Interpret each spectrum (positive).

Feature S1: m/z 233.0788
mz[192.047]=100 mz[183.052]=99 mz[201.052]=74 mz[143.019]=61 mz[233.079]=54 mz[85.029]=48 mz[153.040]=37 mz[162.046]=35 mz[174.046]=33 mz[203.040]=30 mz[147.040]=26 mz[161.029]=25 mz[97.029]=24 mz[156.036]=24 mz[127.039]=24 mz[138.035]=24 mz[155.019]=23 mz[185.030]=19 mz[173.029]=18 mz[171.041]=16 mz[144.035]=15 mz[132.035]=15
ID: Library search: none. Formula: undetermined. Losses from the precursor: CH4O to 201.052. Small ions: 127.039 C6H7O3+, 97.029 C5H5O2+, 85.029 C4H5O2+. Retention 0.3 min.

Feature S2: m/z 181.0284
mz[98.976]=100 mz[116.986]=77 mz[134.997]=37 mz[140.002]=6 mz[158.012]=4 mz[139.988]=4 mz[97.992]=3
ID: Reads as inorganic or metal-containing ion. (p = 0.80). Retention 0.3 min.

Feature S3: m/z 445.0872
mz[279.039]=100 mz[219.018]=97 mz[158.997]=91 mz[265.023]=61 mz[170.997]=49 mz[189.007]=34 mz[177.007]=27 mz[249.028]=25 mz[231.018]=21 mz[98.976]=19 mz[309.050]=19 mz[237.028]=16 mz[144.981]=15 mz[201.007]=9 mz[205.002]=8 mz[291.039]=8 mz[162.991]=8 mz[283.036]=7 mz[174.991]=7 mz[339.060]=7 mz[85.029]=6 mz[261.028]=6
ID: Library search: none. Formula: undetermined. Losses from the precursor: C6H12O6 to 265.023. Small ions: 85.029 C4H5O2+. Retention 0.4 min.

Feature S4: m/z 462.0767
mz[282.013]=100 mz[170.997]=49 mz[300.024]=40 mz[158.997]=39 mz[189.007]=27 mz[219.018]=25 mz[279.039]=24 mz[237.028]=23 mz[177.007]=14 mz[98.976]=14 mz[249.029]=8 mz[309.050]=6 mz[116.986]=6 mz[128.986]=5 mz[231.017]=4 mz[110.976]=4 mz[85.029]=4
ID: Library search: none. Formula: undetermined. Losses from the precursor: C6H10O5 to 300.024, C6H12O6 to 282.013. Retention 0.4 min.

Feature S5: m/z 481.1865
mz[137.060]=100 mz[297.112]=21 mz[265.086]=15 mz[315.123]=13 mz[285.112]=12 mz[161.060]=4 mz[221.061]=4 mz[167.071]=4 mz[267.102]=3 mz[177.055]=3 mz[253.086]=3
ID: Best ion formula, uncertain: C27H29O8+. (p = 0.86). Retention 0.5 min.
Assigned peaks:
- 315.123 C18H19O5+ loss of C9H10O3
- 297.112 C18H17O4+ loss of C9H12O4
- 285.112 C17H17O4+ loss of C10H12O4
- 265.086 C17H13O3+
- 161.060 C10H9O2+
- 137.060 C8H9O2+

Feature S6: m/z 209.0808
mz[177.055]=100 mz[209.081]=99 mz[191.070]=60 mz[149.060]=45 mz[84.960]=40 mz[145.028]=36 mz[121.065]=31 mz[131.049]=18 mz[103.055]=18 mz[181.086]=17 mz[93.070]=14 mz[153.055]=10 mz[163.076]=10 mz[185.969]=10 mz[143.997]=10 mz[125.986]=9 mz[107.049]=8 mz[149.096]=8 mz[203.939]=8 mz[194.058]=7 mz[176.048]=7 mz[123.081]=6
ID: [M+H]+ of C11H12O4; probably Sinapaldehyde, COc1cc(C=CC=O)cc(OC)c1O or a near isomer. (p = 0.82). Retention 1.6 min.
Assigned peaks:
- 209.081 precursor
- 191.070 C11H11O3+ loss of H2O
- 181.086 C10H13O3+ loss of CO
- 177.055 C10H9O3+ loss of CH4O
- 163.076 C10H11O2+ loss of CH2O2
- 153.055 C8H9O3+ loss of C3H4O
- 149.060 C9H9O2+ loss of C2H4O2
- 145.028 C9H5O2+ loss of C2H8O2
- 131.049 C9H7O+ loss of C2H6O3
- 123.081 C8H11O+ loss of C3H2O3
- 121.065 C8H9O+ loss of C3H4O3
- 107.049 C7H7O+ loss of C4H6O3
- 103.055 C8H7+ loss of C3H6O4
- 93.070 C7H9+ loss of C4H4O4
Chance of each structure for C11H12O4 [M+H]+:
- Sinapaldehyde, COc1cc(C=CC=O)cc(OC)c1O: 0.24
- COc1cc(C2(C=O)CC2)cc(O)c1O: 0.08
- not listed: 0.68

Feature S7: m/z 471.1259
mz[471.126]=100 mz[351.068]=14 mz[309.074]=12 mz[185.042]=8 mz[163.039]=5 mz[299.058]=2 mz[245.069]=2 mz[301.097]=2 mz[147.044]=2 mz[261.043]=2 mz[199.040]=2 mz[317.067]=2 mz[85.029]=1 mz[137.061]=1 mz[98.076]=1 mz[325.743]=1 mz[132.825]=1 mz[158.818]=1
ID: C22H24NaO10+; most likely C22H24O10 as [M+Na]+. No structure assigned. Class: Flavonoids. (p = 0.96). Retention 3.7 min.
Assigned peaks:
- 471.126 precursor
- 309.074 C16H14NaO5+ loss of C6H10O5
- 185.042 C6H10NaO5+
- 163.039 C9H7O3+
- 147.044 C9H7O2+
- 137.061 C8H9O2+
- 85.029 C4H5O2+
Chance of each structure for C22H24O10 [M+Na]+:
- Sakuranin, COc1cc2c(c(OC3OC(CO)C(O)C(O)C3O)c1)C(=O)CC(c1ccc(O)cc1)O2: 0.33
- COc1cc(O)c(C(=O)C=Cc2ccc(O)cc2)c(OC2OC(CO)C(O)C(O)C2O)c1: 0.06
- COc1cc(OC2OC(CO)C(O)C(O)C2O)cc(O)c1C(=O)C=Cc1ccc(O)cc1: 0.06
- not listed: 0.55

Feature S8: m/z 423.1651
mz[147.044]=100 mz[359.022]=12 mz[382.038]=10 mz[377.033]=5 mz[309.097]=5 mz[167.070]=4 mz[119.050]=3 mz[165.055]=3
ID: C21H27O9+; most likely C21H26O9 as [M+H]+. No structure assigned. (p = 0.78). Retention 3.7 min.
Assigned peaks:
- 309.097 C15H17O7+ loss of C6H10O2
- 147.044 C9H7O2+
Chance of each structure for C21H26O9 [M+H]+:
- O=C(C=Cc1ccc(O)cc1)OC1C(CO)OC(OC2CC=CCC2O)C(O)C1O (in silico): 0.05
- O=C(C=Cc1ccc(O)cc1)OC1C(OC2CC=CCC2O)OC(CO)C(O)C1O: 0.04
- O=C(C=Cc1ccc(O)cc1)OC1C(O)C(CO)OC(OC2CC=CCC2O)C1O (in silico): 0.03
- not listed: 0.88

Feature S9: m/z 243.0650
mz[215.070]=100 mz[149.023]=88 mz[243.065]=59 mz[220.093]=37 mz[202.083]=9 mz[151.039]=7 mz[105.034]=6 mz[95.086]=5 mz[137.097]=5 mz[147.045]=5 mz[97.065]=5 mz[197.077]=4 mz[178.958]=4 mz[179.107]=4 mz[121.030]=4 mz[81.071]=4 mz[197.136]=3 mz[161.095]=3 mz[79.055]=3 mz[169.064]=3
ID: C14H11O4+; most likely C14H10O4 as [M+H]+. No structure assigned. (p = 0.82). Retention 3.8 min.
Assigned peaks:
- 243.065 precursor
- 215.070 C13H11O3+ loss of CO
- 151.039 C8H7O3+ loss of C6H4O
- 149.023 C8H5O3+ loss of C6H6O
- 147.045 C9H7O2+ loss of C5H4O2
- 105.034 C7H5O+ loss of C7H6O3
Chance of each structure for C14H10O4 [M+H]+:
- 6-hydroxy-3-(4-hydroxyphenyl)-3H-1-benzofuran-2-one, O=C1Oc2cc(O)ccc2C1c1ccc(O)cc1: 0.22
- not listed: 0.78

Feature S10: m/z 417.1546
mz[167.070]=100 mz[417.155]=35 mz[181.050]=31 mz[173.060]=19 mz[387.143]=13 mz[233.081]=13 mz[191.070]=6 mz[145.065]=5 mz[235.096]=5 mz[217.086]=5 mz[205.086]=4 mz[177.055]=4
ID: [M+H-H2O]+ of C22H26O9; a weak lead is Ciwujiatone, COc1cc(C(=O)C2COC(c3cc(OC)c(O)c(OC)c3)C2CO)cc(OC)c1O or something close to it. (p = 0.51). Retention 3.9 min.
Assigned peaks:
- 417.155 precursor
- 235.096 C13H15O4+ loss of C9H10O4
- 233.081 C13H13O4+ loss of C9H12O4
- 217.086 C13H13O3+
- 205.086 C12H13O3+
- 191.070 C11H11O3+
- 181.050 C9H9O4+
- 177.055 C10H9O3+
- 173.060 C11H9O2+
- 167.070 C9H11O3+
- 145.065 C10H9O+
Chance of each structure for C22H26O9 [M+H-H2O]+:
- Ciwujiatone, COc1cc(C(=O)C2COC(c3cc(OC)c(O)c(OC)c3)C2CO)cc(OC)c1O: 0.35
- COc1cc(C2OCC3C2COC3(O)c2cc(OC)c(O)c(OC)c2)cc(OC)c1O (in silico): 0.03
- not listed: 0.62

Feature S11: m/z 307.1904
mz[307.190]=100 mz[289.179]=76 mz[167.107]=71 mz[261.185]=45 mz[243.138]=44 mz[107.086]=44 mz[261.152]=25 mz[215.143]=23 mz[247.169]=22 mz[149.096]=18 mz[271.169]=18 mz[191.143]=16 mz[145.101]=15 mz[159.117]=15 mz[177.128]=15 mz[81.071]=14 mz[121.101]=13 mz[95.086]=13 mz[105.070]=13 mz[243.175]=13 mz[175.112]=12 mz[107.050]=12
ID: Ion formula C18H27O4+; adduct and structure open. (p = 0.97). Retention 4.2 min.
Assigned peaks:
- 307.190 precursor
- 271.169 C18H23O2+ loss of 2 H2O
- 261.185 C17H25O2+ loss of CH2O2
- 247.169 C16H23O2+ loss of C2H4O2
- 243.175 C17H23O+ loss of CH2O2 + H2O
- 243.138 C16H19O2+ loss of C2H8O2
- 215.143 C15H19O+ loss of C3H8O3
- 191.143 C13H19O+ loss of C5H8O3
- 177.128 C12H17O+ loss of C6H10O3
- 175.112 C12H15O+ loss of C6H12O3
- 167.107 C10H15O2+ loss of C8H12O2
- 159.117 C12H15+ loss of C6H12O4
- 149.096 C10H13O+ loss of C8H14O3
- 145.101 C11H13+ loss of C7H14O4
- 107.086 C8H11+
- 107.050 C7H7O+
- 105.070 C8H9+
- 95.086 C7H11+
- 81.071 C6H9+

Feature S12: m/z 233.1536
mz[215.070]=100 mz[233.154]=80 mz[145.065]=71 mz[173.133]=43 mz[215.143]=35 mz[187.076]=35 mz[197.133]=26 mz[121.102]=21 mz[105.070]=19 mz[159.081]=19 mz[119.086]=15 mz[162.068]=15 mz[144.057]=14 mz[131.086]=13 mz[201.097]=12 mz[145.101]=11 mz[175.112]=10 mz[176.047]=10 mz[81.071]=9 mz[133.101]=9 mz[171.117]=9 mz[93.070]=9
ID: Ion formula C15H21O2+; adduct and structure open. (p = 1.00). Retention 4.3 min.
Assigned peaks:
- 233.154 precursor
- 215.143 C15H19O+ loss of H2O
- 197.133 C15H17+ loss of 2 H2O
- 175.112 C12H15O+ loss of C3H6O
- 173.133 C13H17+ loss of C2H4O2
- 171.117 C13H15+ loss of C2H6O2
- 162.068 C10H10O2+•
- 159.081 C11H11O+ loss of C4H10O
- 145.101 C11H13+ loss of C4H8O2
- 145.065 C10H9O+ loss of C5H12O
- 144.057 C10H8O+•
- 133.101 C10H13+ loss of C5H8O2
- 131.086 C10H11+ loss of C5H10O2
- 119.086 C9H11+ loss of C6H10O2
- 105.070 C8H9+ loss of C7H12O2
- 93.070 C7H9+ loss of C8H12O2
- 81.071 C6H9+ loss of C9H12O2

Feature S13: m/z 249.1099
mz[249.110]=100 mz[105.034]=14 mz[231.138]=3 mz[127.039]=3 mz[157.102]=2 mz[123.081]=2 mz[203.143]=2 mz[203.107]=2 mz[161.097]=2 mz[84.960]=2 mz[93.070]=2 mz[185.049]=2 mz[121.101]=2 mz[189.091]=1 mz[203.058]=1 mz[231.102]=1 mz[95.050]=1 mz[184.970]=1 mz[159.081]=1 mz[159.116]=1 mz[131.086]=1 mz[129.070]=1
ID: C12H18NaO4+; most likely C12H18O4 as [M+Na]+. No structure assigned. Another ion of the same compound would help confirm this. (p = 0.81). Retention 4.4 min.
Assigned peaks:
- 249.110 precursor
- 189.091 C12H13O2+ loss of H5NaO2
- 161.097 C11H13O+ loss of CH5NaO3
- 159.081 C11H11O+ loss of CH7NaO3
- 157.102 C12H13+ loss of H5NaO4
- 131.086 C10H11+ loss of C2H7NaO4
- 129.070 C10H9+ loss of C2H9NaO4
- 127.039 C6H7O3+ loss of C6H11NaO
- 123.081 C8H11O+ loss of C4H7NaO3
- 105.034 C7H5O+ loss of C5H13NaO3
- 95.050 C6H7O+ loss of C6H11NaO3
- 93.070 C7H9+ loss of C5H9NaO4

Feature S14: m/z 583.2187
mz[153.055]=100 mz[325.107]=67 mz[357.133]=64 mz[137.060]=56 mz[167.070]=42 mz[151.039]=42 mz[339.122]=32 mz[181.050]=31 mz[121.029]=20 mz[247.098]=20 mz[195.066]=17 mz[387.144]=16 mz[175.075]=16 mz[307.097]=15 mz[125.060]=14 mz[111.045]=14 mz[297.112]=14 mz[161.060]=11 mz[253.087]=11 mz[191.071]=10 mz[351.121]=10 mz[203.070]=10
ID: Best ion formula, uncertain: C31H35O11+. (p = 0.81). Retention 4.4 min.
Assigned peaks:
- 387.144 C21H23O7+ loss of C10H12O4
- 357.133 C20H21O6+
- 339.122 C20H19O5+
- 325.107 C19H17O5+
- 307.097 C19H15O4+
- 297.112 C18H17O4+
- 253.087 C16H13O3+
- 203.070 C12H11O3+
- 195.066 C10H11O4+
- 191.071 C11H11O3+
- 181.050 C9H9O4+
- 175.075 C11H11O2+
- 167.070 C9H11O3+
- 161.060 C10H9O2+
- 153.055 C8H9O3+
- 151.039 C8H7O3+
- 137.060 C8H9O2+
- 125.060 C7H9O2+
- 121.029 C7H5O2+
- 111.045 C6H7O2+

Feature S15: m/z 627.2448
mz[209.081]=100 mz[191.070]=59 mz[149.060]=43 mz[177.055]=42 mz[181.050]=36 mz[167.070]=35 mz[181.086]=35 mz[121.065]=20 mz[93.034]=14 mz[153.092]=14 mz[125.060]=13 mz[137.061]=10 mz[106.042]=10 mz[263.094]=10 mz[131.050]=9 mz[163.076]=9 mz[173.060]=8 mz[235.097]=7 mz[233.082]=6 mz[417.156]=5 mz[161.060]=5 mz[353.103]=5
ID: Best ion formula, uncertain: C33H39O12+. (p = 0.59). Retention 4.4 min.
Assigned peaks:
- 417.156 C22H25O8+
- 353.103 C20H17O6+
- 235.097 C13H15O4+
- 233.082 C13H13O4+
- 209.081 C11H13O4+
- 191.070 C11H11O3+
- 181.086 C10H13O3+
- 181.050 C9H9O4+
- 177.055 C10H9O3+
- 173.060 C11H9O2+
- 167.070 C9H11O3+
- 163.076 C10H11O2+
- 161.060 C10H9O2+
- 153.092 C9H13O2+
- 149.060 C9H9O2+
- 137.061 C8H9O2+
- 131.050 C9H7O+
- 125.060 C7H9O2+
- 121.065 C8H9O+
- 93.034 C6H5O+

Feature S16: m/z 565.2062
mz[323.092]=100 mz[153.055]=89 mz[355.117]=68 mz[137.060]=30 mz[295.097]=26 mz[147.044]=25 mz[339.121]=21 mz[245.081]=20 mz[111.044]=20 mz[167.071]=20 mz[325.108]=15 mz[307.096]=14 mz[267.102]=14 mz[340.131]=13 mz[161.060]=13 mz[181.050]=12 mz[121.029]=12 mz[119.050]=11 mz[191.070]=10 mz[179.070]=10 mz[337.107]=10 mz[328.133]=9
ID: C31H33O10+; most likely C31H32O10 as [M+H]+. No structure assigned. (p = 0.79). Retention 4.5 min.
Assigned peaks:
- 355.117 C20H19O6+
- 340.131 C20H20O5+•
- 325.108 C19H17O5+
- 323.092 C19H15O5+
- 307.096 C19H15O4+
- 295.097 C18H15O4+
- 267.102 C17H15O3+
- 245.081 C14H13O4+
- 191.070 C11H11O3+
- 181.050 C9H9O4+
- 179.070 C10H11O3+
- 167.071 C9H11O3+
- 161.060 C10H9O2+
- 153.055 C8H9O3+
- 147.044 C9H7O2+
- 137.060 C8H9O2+
- 121.029 C7H5O2+
- 119.050 C8H7O+
- 111.044 C6H7O2+

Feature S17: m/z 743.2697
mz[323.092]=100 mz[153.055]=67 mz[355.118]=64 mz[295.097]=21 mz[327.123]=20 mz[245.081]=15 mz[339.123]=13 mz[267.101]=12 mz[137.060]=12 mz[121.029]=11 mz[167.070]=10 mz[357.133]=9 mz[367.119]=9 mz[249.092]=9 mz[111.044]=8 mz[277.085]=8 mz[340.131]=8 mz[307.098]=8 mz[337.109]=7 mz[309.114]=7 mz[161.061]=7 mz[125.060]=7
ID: Best ion formula, uncertain: C41H43O13+. Another ion of the same compound would help confirm this. (p = 0.76). Retention 4.5 min.
Assigned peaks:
- 367.119 C21H19O6+
- 355.118 C20H19O6+
- 339.123 C20H19O5+
- 337.109 C20H17O5+
- 327.123 C19H19O5+
- 323.092 C19H15O5+
- 309.114 C19H17O4+
- 307.098 C19H15O4+
- 295.097 C18H15O4+
- 249.092 C17H13O2+
- 245.081 C14H13O4+
- 167.070 C9H11O3+
- 161.061 C10H9O2+
- 153.055 C8H9O3+
- 137.060 C8H9O2+
- 125.060 C7H9O2+
- 121.029 C7H5O2+
- 111.044 C6H7O2+

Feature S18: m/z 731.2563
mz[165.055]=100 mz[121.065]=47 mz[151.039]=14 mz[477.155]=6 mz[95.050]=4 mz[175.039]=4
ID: Best ion formula, uncertain: C36H43O16+. (p = 0.69). Retention 4.5 min.
Assigned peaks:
- 477.155 C27H25O8+
- 165.055 C9H9O3+
- 151.039 C8H7O3+
- 121.065 C8H9O+

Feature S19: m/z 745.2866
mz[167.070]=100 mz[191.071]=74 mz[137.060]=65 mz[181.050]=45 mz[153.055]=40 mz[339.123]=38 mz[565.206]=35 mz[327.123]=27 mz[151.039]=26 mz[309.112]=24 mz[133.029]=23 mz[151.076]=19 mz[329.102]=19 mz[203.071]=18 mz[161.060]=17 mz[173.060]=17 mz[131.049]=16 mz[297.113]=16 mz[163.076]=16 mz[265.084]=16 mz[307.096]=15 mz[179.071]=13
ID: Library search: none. Formula candidates: C41H45O13+ (92% of fragment height). Small ions: 153.055 C8H9O3+, 151.076 C9H11O2+, 137.060 C8H9O2+. Retention 4.6 min.

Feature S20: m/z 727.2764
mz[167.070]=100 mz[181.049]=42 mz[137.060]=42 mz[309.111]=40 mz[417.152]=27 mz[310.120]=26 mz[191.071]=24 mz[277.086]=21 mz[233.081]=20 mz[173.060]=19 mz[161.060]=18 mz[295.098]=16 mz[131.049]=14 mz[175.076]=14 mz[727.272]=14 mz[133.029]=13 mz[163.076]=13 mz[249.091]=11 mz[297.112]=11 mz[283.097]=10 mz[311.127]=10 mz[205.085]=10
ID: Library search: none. Formula: undetermined. Small ions: 131.049 C9H7O+. Retention 4.7 min.

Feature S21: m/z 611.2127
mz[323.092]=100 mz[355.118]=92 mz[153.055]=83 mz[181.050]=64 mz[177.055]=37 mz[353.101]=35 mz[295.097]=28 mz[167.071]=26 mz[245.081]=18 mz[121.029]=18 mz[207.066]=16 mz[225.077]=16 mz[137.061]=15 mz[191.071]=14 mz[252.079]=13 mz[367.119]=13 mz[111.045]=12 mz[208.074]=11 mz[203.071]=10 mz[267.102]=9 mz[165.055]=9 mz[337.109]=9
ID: C32H35O12+; most likely C32H34O12 as [M+H]+. No structure assigned. (p = 0.81). Retention 4.7 min.
Assigned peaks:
- 367.119 C21H19O6+
- 355.118 C20H19O6+
- 323.092 C19H15O5+
- 295.097 C18H15O4+
- 267.102 C17H15O3+
- 252.079 C16H12O3+•
- 245.081 C14H13O4+
- 225.077 C11H13O5+
- 207.066 C11H11O4+
- 203.071 C12H11O3+
- 191.071 C11H11O3+
- 181.050 C9H9O4+
- 177.055 C10H9O3+
- 167.071 C9H11O3+
- 165.055 C9H9O3+
- 153.055 C8H9O3+
- 137.061 C8H9O2+
- 121.029 C7H5O2+
- 111.045 C6H7O2+
Chance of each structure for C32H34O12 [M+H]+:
- COc1cc(C(=O)C(CO)Oc2c(OC)cc(C3Oc4c(OC)cc(C=CC=O)cc4C3CO)cc2OC)cc(OC)c1O (in silico): 0.12
- not listed: 0.88

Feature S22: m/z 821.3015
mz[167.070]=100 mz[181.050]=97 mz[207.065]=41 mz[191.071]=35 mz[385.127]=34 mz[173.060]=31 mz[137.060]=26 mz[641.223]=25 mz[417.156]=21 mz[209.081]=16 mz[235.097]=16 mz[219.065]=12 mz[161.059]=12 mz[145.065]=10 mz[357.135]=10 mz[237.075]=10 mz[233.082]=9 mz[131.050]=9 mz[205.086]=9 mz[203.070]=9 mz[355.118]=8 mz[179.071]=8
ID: Best ion formula, uncertain: C43H49O16+. (p = 0.78). Retention 4.7 min.
Assigned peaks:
- 641.223 C33H37O13+ loss of C10H12O3
- 417.156 C22H25O8+
- 357.135 C20H21O6+
- 355.118 C20H19O6+
- 235.097 C13H15O4+
- 233.082 C13H13O4+
- 219.065 C12H11O4+
- 209.081 C11H13O4+
- 207.065 C11H11O4+
- 205.086 C12H13O3+
- 203.070 C12H11O3+
- 191.071 C11H11O3+
- 181.050 C9H9O4+
- 179.071 C10H11O3+
- 173.060 C11H9O2+
- 167.070 C9H11O3+
- 161.059 C10H9O2+
- 145.065 C10H9O+
- 137.060 C8H9O2+
- 131.050 C9H7O+

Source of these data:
Species: Mus musculus
Acquired on: Q Exactive
Method: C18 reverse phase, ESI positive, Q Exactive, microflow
Extract: methanol-water (4:1)
Material: feces
Dataset: 09182020 Mouse diet study microflow
Keywords: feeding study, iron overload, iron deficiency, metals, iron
